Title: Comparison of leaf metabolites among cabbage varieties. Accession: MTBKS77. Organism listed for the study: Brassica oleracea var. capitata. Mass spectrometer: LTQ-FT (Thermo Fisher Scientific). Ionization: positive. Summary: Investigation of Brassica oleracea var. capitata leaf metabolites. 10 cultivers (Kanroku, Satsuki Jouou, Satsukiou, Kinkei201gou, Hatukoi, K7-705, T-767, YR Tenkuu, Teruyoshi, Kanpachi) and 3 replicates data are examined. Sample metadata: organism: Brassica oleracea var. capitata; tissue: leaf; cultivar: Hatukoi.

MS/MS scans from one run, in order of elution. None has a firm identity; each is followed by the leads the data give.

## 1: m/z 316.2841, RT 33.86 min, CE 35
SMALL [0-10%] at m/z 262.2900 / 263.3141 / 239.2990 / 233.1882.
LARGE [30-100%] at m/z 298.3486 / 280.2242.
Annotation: Ion formula C18H38NO3+; adduct and structure open. A better scan would help confirm this. Much of the strong signal is not assigned to this ion.

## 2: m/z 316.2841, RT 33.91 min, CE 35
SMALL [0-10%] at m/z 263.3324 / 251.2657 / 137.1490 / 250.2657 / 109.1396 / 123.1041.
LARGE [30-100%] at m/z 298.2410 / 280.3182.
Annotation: Tentative composition C18H38NO3+. Much of the strong signal is not assigned to this ion.

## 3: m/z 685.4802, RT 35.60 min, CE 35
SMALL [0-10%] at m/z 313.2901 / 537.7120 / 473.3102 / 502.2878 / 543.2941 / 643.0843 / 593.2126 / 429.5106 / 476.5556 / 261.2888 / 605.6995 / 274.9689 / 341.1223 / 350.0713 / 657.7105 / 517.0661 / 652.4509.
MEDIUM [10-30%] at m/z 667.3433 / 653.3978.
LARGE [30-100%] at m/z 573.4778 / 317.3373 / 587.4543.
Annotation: [M+Na]+ of C36H71O8P; a weak lead is CCCCCCCCCCCCCCCC(=O)OCC(COP(=O)(O)OC)OC(=O)CCCCCCCCCCCCCCC or something close to it.
Chance of each structure for C36H71O8P [M+Na]+: CCCCCCCCCCCCCCCC(=O)OCC(COP(=O)(O)OC)OC(=O)CCCCCCCCCCCCCCC (0.43) | none of these (0.57)

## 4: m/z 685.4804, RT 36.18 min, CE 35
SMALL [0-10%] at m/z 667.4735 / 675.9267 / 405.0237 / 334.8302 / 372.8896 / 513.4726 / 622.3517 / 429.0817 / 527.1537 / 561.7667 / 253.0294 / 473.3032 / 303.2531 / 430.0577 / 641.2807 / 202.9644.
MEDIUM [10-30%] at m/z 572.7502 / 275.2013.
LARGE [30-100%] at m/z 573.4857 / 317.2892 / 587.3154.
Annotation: Tentative composition C38H70O8P+. Much of the strong signal is not assigned to this ion.

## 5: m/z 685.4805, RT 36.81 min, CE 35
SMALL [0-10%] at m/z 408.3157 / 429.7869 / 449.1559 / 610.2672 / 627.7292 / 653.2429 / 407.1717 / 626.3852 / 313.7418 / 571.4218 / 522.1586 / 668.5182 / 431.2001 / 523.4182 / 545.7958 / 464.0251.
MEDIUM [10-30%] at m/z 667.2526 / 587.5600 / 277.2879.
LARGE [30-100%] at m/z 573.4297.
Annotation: Tentatively the lipid PA 35:3 (C38H69O8P, [M+H]+). A better scan would help confirm this.

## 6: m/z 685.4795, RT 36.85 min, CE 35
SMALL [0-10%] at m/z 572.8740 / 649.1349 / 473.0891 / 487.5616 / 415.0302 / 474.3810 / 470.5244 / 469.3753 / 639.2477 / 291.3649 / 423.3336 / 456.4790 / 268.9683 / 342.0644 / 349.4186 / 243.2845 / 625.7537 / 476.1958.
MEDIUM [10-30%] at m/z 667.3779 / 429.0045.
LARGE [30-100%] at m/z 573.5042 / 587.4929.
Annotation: Tentative composition C38H70O8P+. A better scan would help confirm this.

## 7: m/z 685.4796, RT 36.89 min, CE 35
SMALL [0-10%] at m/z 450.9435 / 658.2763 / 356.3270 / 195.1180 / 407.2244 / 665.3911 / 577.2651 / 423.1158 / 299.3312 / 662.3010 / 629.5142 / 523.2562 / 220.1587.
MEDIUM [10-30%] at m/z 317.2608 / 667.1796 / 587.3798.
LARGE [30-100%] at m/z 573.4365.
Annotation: Tentative composition C38H70O8P+. A better scan would help confirm this.

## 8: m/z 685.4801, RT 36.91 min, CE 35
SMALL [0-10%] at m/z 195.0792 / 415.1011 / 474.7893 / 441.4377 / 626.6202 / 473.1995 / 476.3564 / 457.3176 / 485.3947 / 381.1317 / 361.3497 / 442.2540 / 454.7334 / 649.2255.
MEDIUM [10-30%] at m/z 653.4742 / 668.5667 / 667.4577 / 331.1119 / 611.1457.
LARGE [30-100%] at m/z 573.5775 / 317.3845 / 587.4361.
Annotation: Tentative composition C38H70O8P+. A better scan would help confirm this. Much of the strong signal is not assigned to this ion.

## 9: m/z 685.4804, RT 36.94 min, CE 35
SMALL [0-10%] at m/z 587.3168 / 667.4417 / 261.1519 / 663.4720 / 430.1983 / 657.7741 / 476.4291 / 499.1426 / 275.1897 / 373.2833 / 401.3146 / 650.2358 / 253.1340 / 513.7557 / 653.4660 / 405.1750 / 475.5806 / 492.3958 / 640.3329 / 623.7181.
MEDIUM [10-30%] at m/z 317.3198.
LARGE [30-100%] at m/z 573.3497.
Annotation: Tentatively the lipid PA 35:3 (C38H69O8P, [M+H]+). A better scan would help confirm this.

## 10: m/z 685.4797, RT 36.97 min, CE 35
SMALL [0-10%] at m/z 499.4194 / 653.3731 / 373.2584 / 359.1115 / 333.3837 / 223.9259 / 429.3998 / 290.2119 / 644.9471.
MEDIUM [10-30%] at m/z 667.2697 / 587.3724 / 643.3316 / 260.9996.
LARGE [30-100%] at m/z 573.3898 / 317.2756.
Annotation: Tentatively the lipid PA 35:3 (C38H69O8P, [M+H]+). A better scan would help confirm this.

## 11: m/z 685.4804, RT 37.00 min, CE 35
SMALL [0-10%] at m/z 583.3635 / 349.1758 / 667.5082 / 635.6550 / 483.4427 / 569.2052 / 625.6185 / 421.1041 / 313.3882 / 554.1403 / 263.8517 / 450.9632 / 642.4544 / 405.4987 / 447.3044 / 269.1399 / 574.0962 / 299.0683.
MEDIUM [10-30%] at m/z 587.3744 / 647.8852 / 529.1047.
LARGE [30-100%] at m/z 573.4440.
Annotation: Tentatively the lipid PA 35:3 (C38H69O8P, [M+H]+). A better scan would help confirm this.

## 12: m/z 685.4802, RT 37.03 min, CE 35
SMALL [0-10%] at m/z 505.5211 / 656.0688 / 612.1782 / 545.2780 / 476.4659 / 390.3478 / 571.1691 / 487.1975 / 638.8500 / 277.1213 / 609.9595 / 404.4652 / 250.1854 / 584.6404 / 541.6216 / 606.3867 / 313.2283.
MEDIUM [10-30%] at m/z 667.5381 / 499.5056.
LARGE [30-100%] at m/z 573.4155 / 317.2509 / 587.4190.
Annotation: Tentative composition C38H70O8P+. A better scan would help confirm this.

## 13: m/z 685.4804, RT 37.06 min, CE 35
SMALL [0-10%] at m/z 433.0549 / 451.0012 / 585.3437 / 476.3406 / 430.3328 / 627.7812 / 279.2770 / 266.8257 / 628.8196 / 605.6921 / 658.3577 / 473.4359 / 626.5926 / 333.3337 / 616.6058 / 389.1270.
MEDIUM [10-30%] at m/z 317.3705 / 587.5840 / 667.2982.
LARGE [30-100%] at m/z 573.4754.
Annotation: Tentative composition C38H70O8P+. A better scan would help confirm this.

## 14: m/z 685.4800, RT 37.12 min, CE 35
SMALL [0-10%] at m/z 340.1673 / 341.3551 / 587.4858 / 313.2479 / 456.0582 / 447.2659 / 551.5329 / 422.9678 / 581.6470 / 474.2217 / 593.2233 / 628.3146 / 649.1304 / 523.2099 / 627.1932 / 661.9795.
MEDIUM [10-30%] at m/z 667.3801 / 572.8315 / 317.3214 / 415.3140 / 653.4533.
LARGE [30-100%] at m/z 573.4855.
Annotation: Neutral losses: CH4O to 653.4533. Tentatively the lipid PA 35:3 (C38H69O8P, [M+H]+). A better scan would help confirm this.

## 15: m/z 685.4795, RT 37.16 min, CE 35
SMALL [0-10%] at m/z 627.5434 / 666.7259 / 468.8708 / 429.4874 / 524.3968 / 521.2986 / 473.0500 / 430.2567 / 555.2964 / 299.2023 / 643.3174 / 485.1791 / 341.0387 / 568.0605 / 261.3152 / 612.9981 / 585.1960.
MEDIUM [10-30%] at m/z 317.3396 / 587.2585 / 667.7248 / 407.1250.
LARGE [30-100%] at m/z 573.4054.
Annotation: Tentative composition C38H70O8P+. A better scan would help confirm this.
Chance of each structure for C38H69O8P [M+H]+: CCCCC=CCC=CCCCCCCCC(=O)OC(COC(=O)CCCCCCCC=CCCCCCCC)COP(=O)(O)OC (0.06) | CCCCCC=CCC=CCCCCCCCC(=O)OC(COC(=O)CCCCCCCC=CCCCCCC)COP(=O)(O)OC (0.05) | CCCCCC=CCC=CCC=CCCCCCCCCC(=O)OC(COC(=O)CCCCCCCCCCC)COP(=O)(O)OC (0.04) | CCCC=CCCCCCCCC(=O)OCC(COP(=O)(O)OC)OC(=O)CCCCCCCCCC=CCC=CCCCCCC (0.04) | CCCCC=CCCCCCCCC(=O)OCC(COP(=O)(O)OC)OC(=O)CCCCCCCCCC=CCC=CCCCCC (0.03) | none of these (0.78)

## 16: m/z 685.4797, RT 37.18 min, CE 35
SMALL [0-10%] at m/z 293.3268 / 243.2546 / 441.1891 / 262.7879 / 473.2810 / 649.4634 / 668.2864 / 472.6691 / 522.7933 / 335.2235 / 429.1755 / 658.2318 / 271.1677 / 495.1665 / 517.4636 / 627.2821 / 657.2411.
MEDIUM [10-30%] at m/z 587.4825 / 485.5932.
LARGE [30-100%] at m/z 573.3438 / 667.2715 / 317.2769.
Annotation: Tentative composition C38H70O8P+. A better scan would help confirm this. Much of the strong signal is not assigned to this ion.

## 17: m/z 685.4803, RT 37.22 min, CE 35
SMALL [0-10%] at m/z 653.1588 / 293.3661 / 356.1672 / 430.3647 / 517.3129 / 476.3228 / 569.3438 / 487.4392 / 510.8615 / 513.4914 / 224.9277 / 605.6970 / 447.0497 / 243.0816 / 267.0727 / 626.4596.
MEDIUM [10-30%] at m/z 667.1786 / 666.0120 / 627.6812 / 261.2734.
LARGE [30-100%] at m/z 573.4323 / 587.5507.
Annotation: Tentative composition C38H70O8P+. A better scan would help confirm this.

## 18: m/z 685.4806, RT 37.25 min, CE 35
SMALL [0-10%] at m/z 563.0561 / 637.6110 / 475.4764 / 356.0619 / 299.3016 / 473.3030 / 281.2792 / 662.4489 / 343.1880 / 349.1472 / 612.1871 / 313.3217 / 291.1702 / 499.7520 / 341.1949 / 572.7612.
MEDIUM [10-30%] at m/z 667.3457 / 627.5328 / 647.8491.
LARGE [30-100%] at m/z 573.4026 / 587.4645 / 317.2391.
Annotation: Tentative composition C38H70O8P+. A better scan would help confirm this.
Chance of each structure for C38H69O8P [M+H]+: CCCCC=CCC=CCCCCCCCC(=O)OC(COC(=O)CCCCCCCC=CCCCCCCC)COP(=O)(O)OC (0.06) | CCCCCC=CCC=CCCCCCCCC(=O)OC(COC(=O)CCCCCCCC=CCCCCCC)COP(=O)(O)OC (0.05) | CCCCCC=CCC=CCC=CCCCCCCCCC(=O)OC(COC(=O)CCCCCCCCCCC)COP(=O)(O)OC (0.04) | CCCC=CCCCCCCCC(=O)OCC(COP(=O)(O)OC)OC(=O)CCCCCCCCCC=CCC=CCCCCCC (0.04) | CCCCC=CCCCCCCCC(=O)OCC(COP(=O)(O)OC)OC(=O)CCCCCCCCCC=CCC=CCCCCC (0.03) | none of these (0.78)

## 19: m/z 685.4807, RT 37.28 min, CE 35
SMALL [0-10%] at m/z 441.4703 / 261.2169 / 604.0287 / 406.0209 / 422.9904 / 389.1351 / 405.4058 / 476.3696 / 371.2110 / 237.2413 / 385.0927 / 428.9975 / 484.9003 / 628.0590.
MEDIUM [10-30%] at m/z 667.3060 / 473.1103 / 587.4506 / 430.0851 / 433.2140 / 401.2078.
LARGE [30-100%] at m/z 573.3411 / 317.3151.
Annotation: Tentative composition C38H70O8P+. A better scan would help confirm this. Much of the strong signal is not assigned to this ion.

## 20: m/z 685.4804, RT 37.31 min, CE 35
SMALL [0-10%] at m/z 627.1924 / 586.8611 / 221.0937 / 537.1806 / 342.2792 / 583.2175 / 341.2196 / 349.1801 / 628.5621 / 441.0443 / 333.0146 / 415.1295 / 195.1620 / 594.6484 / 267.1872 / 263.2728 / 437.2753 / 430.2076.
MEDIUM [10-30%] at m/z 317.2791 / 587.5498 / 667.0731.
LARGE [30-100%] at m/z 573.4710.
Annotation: Tentative composition C38H70O8P+. A better scan would help confirm this.

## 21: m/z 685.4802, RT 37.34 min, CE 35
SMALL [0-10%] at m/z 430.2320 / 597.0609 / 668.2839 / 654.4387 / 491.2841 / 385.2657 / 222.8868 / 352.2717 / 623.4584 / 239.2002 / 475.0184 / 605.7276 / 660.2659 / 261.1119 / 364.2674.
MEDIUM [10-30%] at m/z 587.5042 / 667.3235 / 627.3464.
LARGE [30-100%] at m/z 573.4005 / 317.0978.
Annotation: Neutral losses: H3PO4 to 587.5042. Tentative composition C38H70O8P+. A better scan would help confirm this. Much of the strong signal is not assigned to this ion.

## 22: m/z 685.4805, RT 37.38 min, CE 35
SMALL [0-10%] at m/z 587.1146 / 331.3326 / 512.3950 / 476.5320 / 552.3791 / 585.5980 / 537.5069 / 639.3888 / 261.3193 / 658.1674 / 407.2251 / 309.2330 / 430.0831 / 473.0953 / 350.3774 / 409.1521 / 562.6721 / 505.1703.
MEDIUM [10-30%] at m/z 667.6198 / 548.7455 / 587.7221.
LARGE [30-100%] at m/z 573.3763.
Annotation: Tentative composition C38H70O8P+. A better scan would help confirm this. Much of the strong signal is not assigned to this ion.
